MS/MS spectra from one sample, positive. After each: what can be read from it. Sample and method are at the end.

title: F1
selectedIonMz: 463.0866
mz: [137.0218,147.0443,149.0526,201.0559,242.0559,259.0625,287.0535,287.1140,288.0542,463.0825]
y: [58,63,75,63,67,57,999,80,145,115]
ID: Ion formula C21H19O12+; adduct and structure open. This scan alone may not settle the call. Retention time: 4.4 min.

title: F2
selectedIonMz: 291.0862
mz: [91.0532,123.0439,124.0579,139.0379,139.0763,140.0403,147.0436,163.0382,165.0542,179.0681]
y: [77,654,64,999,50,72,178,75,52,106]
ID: Ion formula C15H15O6+; adduct and structure open. This scan alone may not settle the call. Retention time: 4.7 min.

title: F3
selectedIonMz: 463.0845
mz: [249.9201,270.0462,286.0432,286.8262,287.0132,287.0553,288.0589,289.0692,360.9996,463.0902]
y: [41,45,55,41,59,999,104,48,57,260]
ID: Ion formula C21H19O12+; adduct and structure open. This scan alone may not settle the call. Confidence 0.91. Retention time: 4.7 min.
Fragment ions: 463.0902 = C21H19O12+ (precursor) | 287.0553 = C15H11O6+
Candidates, with the chance of each: O=C(O)C1OC(Oc2cc(O)c3cc(O)c(-c4ccc(O)c(O)c4)[o+]c3c2)C(O)C(O)C1O as [M]+, p=0.17 | O=C(O)C1OC(Oc2cc3c(O)cc(O)cc3[o+]c2-c2ccc(O)c(O)c2)C(O)C(O)C1O as [M]+, p=0.15 | Scutellarein-7-glucuronide, O=C(O)C1OC(Oc2cc3oc(-c4ccc(O)cc4)cc(=O)c3c(O)c2O)C(O)C(O)C1O as [M+H]+, p=0.04 | not listed, p=0.64

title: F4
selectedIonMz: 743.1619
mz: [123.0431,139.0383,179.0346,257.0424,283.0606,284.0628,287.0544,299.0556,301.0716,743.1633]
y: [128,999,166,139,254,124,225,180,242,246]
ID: Best ion formula, uncertain: C35H35O16S+. This scan alone may not settle the call. Confidence 0.78. Retention time: 4.3 min.
Fragment ions: 743.1633 = C35H35O16S+ (precursor) | 301.0716 = C16H13O6+ | 299.0556 = C16H11O6+ | 287.0544 = C15H11O6+ | 283.0606 = C16H11O5+ | 179.0346 = C9H7O4+ | 139.0383 = C7H7O3+ | 123.0431 = C7H7O2+

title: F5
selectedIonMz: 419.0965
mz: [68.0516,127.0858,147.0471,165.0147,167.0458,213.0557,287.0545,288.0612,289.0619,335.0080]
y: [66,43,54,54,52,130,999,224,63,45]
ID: Ion formula C20H19O10+; adduct and structure open. This scan alone may not settle the call. Confidence 0.97. Retention time: 5.1 min.
Fragment ions: 287.0545 = C15H11O6+

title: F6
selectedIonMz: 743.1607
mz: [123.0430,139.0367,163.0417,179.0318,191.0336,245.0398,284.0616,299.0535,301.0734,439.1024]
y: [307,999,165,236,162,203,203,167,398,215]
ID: Best ion formula, uncertain: C35H35O16S+. This scan alone may not settle the call. Retention time: 5.1 min.

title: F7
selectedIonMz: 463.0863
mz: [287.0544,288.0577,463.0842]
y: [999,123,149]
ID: Tentatively Scutellarein-7-glucuronide, O=C(O)C1OC(Oc2cc3oc(-c4ccc(O)cc4)cc(=O)c3c(O)c2O)C(O)C(O)C1O or a related isomer (C21H18O12, [M+H]+). This scan alone may not settle the call. Confidence 0.55. Retention time: 4.4 min.
Fragment ions: 463.0842 = C21H19O12+ (precursor) | 287.0544 = C15H11O6+
Candidates, with the chance of each: Scutellarein-7-glucuronide, O=C(O)C1OC(Oc2cc3oc(-c4ccc(O)cc4)cc(=O)c3c(O)c2O)C(O)C(O)C1O as [M+H]+, p=0.26 | O=C(O)C1OC(Oc2cc3c(O)cc(O)cc3[o+]c2-c2ccc(O)c(O)c2)C(O)C(O)C1O as [M]+, p=0.12 | O=C(O)C1OC(Oc2cc(O)c3cc(O)c(-c4ccc(O)c(O)c4)[o+]c3c2)C(O)C(O)C1O as [M]+, p=0.07 | O=C(O)C1OC(Oc2cc(-c3[o+]c4cc(O)cc(O)c4cc3O)ccc2O)C(O)C(O)C1O as [M]+, p=0.05 | Luteolin 3'-o-glucuronide, O=C(O)C1OC(Oc2cc(-c3cc(=O)c4c(O)cc(O)cc4o3)ccc2O)C(O)C(O)C1O as [M+H]+, p=0.03 | not listed, p=0.47

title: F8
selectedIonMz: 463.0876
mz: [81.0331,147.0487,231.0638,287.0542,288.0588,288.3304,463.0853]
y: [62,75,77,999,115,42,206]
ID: Likely formula C21H18O12 ([M+H]+, ion C21H19O12+). This scan alone may not settle the call. Confidence 0.71. Retention time: 4.3 min.
Fragment ions: 463.0853 = C21H19O12+ (precursor) | 287.0542 = C15H11O6+ | 81.0331 = C5H5O+
Candidates, with the chance of each: Scutellarein-7-glucuronide, O=C(O)C1OC(Oc2cc3oc(-c4ccc(O)cc4)cc(=O)c3c(O)c2O)C(O)C(O)C1O as [M+H]+, p=0.28 | O=C(O)C1OC(Oc2cc3c(O)cc(O)cc3[o+]c2-c2ccc(O)c(O)c2)C(O)C(O)C1O as [M]+, p=0.08 | O=C(O)C1OC(Oc2cc(O)c3cc(O)c(-c4ccc(O)c(O)c4)[o+]c3c2)C(O)C(O)C1O as [M]+, p=0.04 | Luteolin 7-glucuronide, O=C(O)C1OC(Oc2cc(O)c3c(=O)cc(-c4ccc(O)c(O)c4)oc3c2)C(O)C(O)C1O as [M+H]+, p=0.03 | not listed, p=0.57

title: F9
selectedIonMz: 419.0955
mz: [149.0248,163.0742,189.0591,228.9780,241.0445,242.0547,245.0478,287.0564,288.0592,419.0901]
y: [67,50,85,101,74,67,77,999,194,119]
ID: Ion formula C20H19O10+; adduct and structure open. Retention time: 4.5 min.

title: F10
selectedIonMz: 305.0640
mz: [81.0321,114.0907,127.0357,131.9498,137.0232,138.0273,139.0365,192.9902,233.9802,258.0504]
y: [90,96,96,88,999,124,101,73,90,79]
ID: Likely formula C15H12O7 ([M+H]+, ion C15H13O7+). Confidence 0.86. Retention time: 5.1 min.
Fragment ions: 137.0232 = C7H5O3+

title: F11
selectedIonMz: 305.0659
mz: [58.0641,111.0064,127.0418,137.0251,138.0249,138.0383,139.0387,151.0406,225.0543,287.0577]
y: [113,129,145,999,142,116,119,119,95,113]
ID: Ion formula C15H13O7+; adduct and structure open. This scan alone may not settle the call. Much of the strong signal is not assigned to this ion. Retention time: 5.1 min.

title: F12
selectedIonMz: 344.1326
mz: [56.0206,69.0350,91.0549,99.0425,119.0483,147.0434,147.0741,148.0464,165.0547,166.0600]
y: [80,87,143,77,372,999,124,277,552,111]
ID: Likely formula C15H18O8 ([M+NH4]+, ion C15H22NO8+). This scan alone may not settle the call. Confidence 0.92. Retention time: 4.9 min.
Fragment ions: 165.0547 = C9H9O3+ | 147.0434 = C9H7O2+ | 119.0483 = C8H7O+ | 91.0549 = C7H7+
Candidates for C15H18O8 [M+NH4]+, with the chance of each: Coumaroyl Hexoside, O=C(C=Cc1ccc(O)cc1)OC1OC(CO)C(O)C(O)C1O, p=0.04 | O=C(O)C=Cc1ccccc1OC1OC(CO)C(O)C(O)C1O, p=0.04 | O=C(C=Cc1ccccc1O)OC1OC(CO)C(O)C(O)C1O, p=0.04 | not listed, p=0.88

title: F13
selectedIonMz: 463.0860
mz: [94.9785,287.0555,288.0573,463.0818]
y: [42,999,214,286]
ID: Tentatively Luteolin 3'-o-glucuronide, O=C(O)C1OC(Oc2cc(-c3cc(=O)c4c(O)cc(O)cc4o3)ccc2O)C(O)C(O)C1O or a related isomer (C21H18O12, [M+H]+). This scan alone may not settle the call. Confidence 0.55. Retention time: 4.7 min.
Fragment ions: 463.0818 = C21H19O12+ (precursor) | 287.0555 = C15H11O6+
Candidates for C21H18O12 [M+H]+, with the chance of each: Scutellarein-7-glucuronide, O=C(O)C1OC(Oc2cc3oc(-c4ccc(O)cc4)cc(=O)c3c(O)c2O)C(O)C(O)C1O, p=0.12 | Luteolin 3'-o-glucuronide, O=C(O)C1OC(Oc2cc(-c3cc(=O)c4c(O)cc(O)cc4o3)ccc2O)C(O)C(O)C1O, p=0.04 | not listed, p=0.84

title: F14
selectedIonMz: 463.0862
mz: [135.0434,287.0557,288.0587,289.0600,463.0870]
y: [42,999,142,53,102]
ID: Tentatively Luteolin 3'-o-glucuronide, O=C(O)C1OC(Oc2cc(-c3cc(=O)c4c(O)cc(O)cc4o3)ccc2O)C(O)C(O)C1O or a related isomer (C21H18O12, [M+H]+). Likely class: Flavonoids. This scan alone may not settle the call. Confidence 0.55. Retention time: 4.7 min.
Fragment ions: 463.0870 = C21H19O12+ (precursor) | 287.0557 = C15H11O6+ | 135.0434 = C8H7O2+
Candidates for C21H18O12 [M+H]+, with the chance of each: Scutellarein-7-glucuronide, O=C(O)C1OC(Oc2cc3oc(-c4ccc(O)cc4)cc(=O)c3c(O)c2O)C(O)C(O)C1O, p=0.12 | Luteolin 3'-o-glucuronide, O=C(O)C1OC(Oc2cc(-c3cc(=O)c4c(O)cc(O)cc4o3)ccc2O)C(O)C(O)C1O, p=0.04 | not listed, p=0.84

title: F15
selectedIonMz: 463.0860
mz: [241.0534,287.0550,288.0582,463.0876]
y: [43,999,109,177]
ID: Tentatively Scutellarein-7-glucuronide, O=C(O)C1OC(Oc2cc3oc(-c4ccc(O)cc4)cc(=O)c3c(O)c2O)C(O)C(O)C1O or a related isomer (C21H18O12, [M+H]+). Likely class: Flavonoids. This scan alone may not settle the call. Confidence 0.55. Retention time: 4.4 min.
Fragment ions: 463.0876 = C21H19O12+ (precursor) | 287.0550 = C15H11O6+
Candidates, with the chance of each: Scutellarein-7-glucuronide, O=C(O)C1OC(Oc2cc3oc(-c4ccc(O)cc4)cc(=O)c3c(O)c2O)C(O)C(O)C1O as [M+H]+, p=0.26 | O=C(O)C1OC(Oc2cc3c(O)cc(O)cc3[o+]c2-c2ccc(O)c(O)c2)C(O)C(O)C1O as [M]+, p=0.12 | O=C(O)C1OC(Oc2cc(O)c3cc(O)c(-c4ccc(O)c(O)c4)[o+]c3c2)C(O)C(O)C1O as [M]+, p=0.07 | O=C(O)C1OC(Oc2cc(-c3[o+]c4cc(O)cc(O)c4cc3O)ccc2O)C(O)C(O)C1O as [M]+, p=0.05 | Luteolin 3'-o-glucuronide, O=C(O)C1OC(Oc2cc(-c3cc(=O)c4c(O)cc(O)cc4o3)ccc2O)C(O)C(O)C1O as [M+H]+, p=0.03 | not listed, p=0.47

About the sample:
Organism or sample type: Nepenthes x ventrata
MS platform: Bruker Daltonics maXis series
Preparation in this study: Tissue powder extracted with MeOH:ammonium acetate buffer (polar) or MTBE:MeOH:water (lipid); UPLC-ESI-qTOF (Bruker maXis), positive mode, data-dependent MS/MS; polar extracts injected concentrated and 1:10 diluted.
Method: concentrated injection, positive mode
Material: pitcher tissue
Treatment: untreated (no prey)
Extract: polar (methanol buffer)
Time: 72 h
Title: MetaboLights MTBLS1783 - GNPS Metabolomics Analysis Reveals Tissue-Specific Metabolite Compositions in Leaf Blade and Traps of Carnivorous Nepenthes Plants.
Keywords: GNPS Metabolomics MetaboLights
MassIVE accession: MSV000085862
